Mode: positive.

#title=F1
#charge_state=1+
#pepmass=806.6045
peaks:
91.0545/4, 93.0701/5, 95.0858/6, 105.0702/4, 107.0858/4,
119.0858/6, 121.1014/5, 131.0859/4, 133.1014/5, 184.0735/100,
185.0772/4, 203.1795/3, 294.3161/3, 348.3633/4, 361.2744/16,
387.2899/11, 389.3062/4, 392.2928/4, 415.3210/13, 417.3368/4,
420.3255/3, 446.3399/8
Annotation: Tentative composition C47H85NO7P+. It comes off at 60.6 min.
Peak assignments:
- 446.3399 = C24H49NO4P+
- 417.3368 = C27H45O3+
- 415.3210 = C27H43O3+
- 389.3062 = C25H41O3+
- 387.2899 = C25H39O3+
- 361.2744 = C23H37O3+
- 348.3633 = C24H46N+
- 184.0735 = C5H15NO4P+
- 133.1014 = C10H13+
- 131.0859 = C10H11+
- 121.1014 = C9H13+
- 119.0858 = C9H11+
- 105.0702 = C8H9+
- 95.0858 = C7H11+
- 93.0701 = C7H9+
- 91.0545 = C7H7+

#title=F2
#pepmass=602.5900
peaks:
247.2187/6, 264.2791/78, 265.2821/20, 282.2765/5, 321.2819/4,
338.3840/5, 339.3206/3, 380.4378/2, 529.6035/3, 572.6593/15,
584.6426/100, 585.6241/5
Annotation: The ion is C40H76NO2+. A better scan would help confirm this. Much of the strong signal is not assigned to this ion. It comes off at 60.7 min.

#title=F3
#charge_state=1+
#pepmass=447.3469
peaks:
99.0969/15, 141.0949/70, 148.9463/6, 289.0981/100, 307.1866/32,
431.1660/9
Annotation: Tentative composition C28H47O4+. Much of the strong signal is not assigned to this ion. It comes off at 60.9 min.

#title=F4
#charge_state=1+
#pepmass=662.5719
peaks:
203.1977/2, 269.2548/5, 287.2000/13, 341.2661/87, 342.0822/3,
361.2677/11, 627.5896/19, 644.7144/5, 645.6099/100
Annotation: Tentative composition C41H76NO5+. Much of the strong signal is not assigned to this ion. It comes off at 60.9 min.

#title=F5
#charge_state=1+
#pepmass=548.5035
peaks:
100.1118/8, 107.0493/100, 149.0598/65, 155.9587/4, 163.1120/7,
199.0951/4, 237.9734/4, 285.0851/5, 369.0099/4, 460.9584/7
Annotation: [M+NH4]+ of C35H62O3; probably Irganox 1076, CCCCCCCCCCCCCCCCCCOC(=O)CCc1cc(C(C)(C)C)c(O)c(C(C)(C)C)c1 or a near isomer. It comes off at 61.0 min.
Peak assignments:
- 163.1120 = C11H15O+
- 149.0598 = C9H9O2+
- 107.0493 = C7H7O+
Ranked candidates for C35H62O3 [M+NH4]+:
- Irganox 1076, CCCCCCCCCCCCCCCCCCOC(=O)CCc1cc(C(C)(C)C)c(O)c(C(C)(C)C)c1: 0.47
- not listed: 0.53

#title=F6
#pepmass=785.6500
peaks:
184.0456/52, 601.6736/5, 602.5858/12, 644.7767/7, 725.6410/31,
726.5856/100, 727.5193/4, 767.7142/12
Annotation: Tentative composition C45H90N2O6P+. A better scan would help confirm this. It comes off at 61.1 min.

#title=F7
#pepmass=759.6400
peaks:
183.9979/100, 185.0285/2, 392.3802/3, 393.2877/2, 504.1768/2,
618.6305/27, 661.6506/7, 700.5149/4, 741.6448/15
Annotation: Tentative composition C43H88N2O6P+. A better scan would help confirm this. Much of the strong signal is not assigned to this ion. It comes off at 61.1 min.

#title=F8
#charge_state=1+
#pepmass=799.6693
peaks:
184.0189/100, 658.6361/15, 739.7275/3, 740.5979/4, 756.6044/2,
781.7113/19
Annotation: The ion is C46H92N2O6P+. A better scan would help confirm this. It comes off at 61.1 min.

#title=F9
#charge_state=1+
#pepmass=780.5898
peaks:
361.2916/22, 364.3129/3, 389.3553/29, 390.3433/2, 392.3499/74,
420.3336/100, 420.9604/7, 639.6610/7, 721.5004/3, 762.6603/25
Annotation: Tentative composition C45H83NO7P+. It comes off at 61.2 min.

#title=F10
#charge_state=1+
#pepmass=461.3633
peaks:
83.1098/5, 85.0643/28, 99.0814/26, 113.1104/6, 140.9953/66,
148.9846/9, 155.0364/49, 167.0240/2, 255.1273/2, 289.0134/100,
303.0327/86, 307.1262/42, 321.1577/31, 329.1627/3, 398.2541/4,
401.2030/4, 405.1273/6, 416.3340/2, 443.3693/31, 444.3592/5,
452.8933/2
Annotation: The ion is C29H49O4+. A better scan would help confirm this. Much of the strong signal is not assigned to this ion. It comes off at 61.3 min.

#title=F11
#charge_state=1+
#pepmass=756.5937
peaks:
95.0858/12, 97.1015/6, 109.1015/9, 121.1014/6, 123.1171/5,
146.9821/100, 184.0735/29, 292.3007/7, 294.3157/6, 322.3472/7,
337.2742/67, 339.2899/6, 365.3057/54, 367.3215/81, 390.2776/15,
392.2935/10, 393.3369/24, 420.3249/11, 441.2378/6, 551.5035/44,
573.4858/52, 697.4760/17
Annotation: Tentative composition C43H83NO7P+. It comes off at 61.4 min.
Peak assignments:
- 551.5035 = C35H67O4+
- 420.3249 = C22H47NO4P+
- 393.3369 = C25H45O3+
- 392.2935 = C20H43NO4P+
- 390.2776 = C20H41NO4P+
- 367.3215 = C23H43O3+
- 365.3057 = C23H41O3+
- 339.2899 = C21H39O3+
- 337.2742 = C21H37O3+
- 322.3472 = C22H44N+
- 294.3157 = C20H40N+
- 292.3007 = C20H38N+
- 184.0735 = C5H15NO4P+
- 123.1171 = C9H15+
- 121.1014 = C9H13+
- 109.1015 = C8H13+
- 97.1015 = C7H13+
- 95.0858 = C7H11+

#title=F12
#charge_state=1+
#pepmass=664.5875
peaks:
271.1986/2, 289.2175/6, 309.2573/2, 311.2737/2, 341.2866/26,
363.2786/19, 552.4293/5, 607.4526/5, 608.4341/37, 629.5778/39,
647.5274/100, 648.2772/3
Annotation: Tentative composition C41H78NO5+. Much of the strong signal is not assigned to this ion. It comes off at 61.7 min.

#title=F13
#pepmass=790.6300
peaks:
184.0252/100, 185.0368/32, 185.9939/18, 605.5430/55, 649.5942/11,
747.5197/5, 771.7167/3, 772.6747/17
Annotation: Tentative composition C44H89NO8P+. A better scan would help confirm this. It comes off at 61.7 min.
Peak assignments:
- 185.0368 = C8H10O3P+
- 184.0252 = C7H6NO5+

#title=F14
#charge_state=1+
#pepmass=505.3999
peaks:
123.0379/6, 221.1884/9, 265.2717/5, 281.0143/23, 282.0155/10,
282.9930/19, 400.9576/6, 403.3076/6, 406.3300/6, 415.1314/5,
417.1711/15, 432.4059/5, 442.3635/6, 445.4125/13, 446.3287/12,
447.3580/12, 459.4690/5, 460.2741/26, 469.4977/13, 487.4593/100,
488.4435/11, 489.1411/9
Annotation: Tentative composition C30H53N2O4+. A better scan would help confirm this. Much of the strong signal is not assigned to this ion. It comes off at 61.9 min.

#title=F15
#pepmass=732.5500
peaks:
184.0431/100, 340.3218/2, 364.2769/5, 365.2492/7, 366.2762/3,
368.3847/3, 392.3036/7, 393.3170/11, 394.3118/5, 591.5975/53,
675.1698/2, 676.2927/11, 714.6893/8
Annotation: Tentative composition C40H79NO8P+. A better scan would help confirm this. It comes off at 61.9 min.
Peak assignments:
- 394.3118 = C27H40NO+
- 393.3170 = C28H41O+
- 365.2492 = C25H33O2+

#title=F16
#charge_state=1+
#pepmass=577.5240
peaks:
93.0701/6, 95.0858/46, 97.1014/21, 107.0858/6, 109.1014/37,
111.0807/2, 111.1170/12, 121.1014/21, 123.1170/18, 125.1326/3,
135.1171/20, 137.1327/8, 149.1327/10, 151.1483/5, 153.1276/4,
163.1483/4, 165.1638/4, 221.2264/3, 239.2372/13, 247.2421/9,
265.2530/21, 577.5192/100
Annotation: Fragments with one fitting formula: 165.1638 C12H21+, 163.1483 C12H19+, 153.1276 C10H17O+, 151.1483 C11H19+, 149.1327 C11H17+, 137.1327 C10H17+, 135.1171 C10H15+, 125.1326 C9H17+, 123.1170 C9H15+, 121.1014 C9H13+, 111.1170 C8H15+, 109.1014 C8H13+, 107.0858 C8H11+, 97.1014 C7H13+, 95.0858 C7H11+, 93.0701 C7H9+. It comes off at 62.1 min.

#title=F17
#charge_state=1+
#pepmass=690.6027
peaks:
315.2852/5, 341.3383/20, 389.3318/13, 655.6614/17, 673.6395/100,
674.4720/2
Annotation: The ion is C43H80NO5+. A better scan would help confirm this. Much of the strong signal is not assigned to this ion. It comes off at 62.4 min.

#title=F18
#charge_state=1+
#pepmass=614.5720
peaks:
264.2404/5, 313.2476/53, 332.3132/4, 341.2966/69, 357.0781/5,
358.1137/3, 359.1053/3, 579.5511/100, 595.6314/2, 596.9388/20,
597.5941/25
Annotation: Tentative composition C37H76NO5+. Much of the strong signal is not assigned to this ion. It comes off at 62.4 min.

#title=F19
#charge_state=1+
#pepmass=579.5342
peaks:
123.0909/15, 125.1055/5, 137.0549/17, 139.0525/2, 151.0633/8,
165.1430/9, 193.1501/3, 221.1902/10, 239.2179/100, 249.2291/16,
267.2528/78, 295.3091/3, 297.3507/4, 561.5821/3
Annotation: The ion is C37H71O4+. A better scan would help confirm this. It comes off at 62.5 min.

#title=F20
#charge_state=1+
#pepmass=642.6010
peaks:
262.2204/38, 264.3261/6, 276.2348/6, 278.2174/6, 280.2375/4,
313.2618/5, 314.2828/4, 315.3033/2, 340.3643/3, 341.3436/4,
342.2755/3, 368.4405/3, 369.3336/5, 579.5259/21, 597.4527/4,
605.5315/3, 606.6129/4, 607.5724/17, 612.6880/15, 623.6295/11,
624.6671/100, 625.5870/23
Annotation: Tentative composition C39H80NO5+. A better scan would help confirm this. Much of the strong signal is not assigned to this ion. It comes off at 62.5 min.

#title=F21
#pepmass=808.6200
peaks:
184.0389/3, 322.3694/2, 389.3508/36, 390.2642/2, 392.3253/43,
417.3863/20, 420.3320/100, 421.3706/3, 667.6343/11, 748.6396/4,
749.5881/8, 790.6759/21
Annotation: Tentative composition C47H87NO7P+. A better scan would help confirm this. It comes off at 62.5 min.

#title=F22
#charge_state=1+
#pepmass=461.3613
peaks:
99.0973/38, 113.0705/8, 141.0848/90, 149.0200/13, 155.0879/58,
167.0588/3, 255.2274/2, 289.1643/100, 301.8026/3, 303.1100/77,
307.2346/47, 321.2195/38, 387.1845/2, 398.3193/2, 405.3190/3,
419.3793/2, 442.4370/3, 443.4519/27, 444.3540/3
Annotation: Tentative composition C29H49O4+. A better scan would help confirm this. Much of the strong signal is not assigned to this ion. It comes off at 62.6 min.

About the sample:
Species: Mus musculus
Acquired on: LTQ Orbitrap Velos
Method: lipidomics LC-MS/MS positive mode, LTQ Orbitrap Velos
Time: 4 days
Material: lung
Project: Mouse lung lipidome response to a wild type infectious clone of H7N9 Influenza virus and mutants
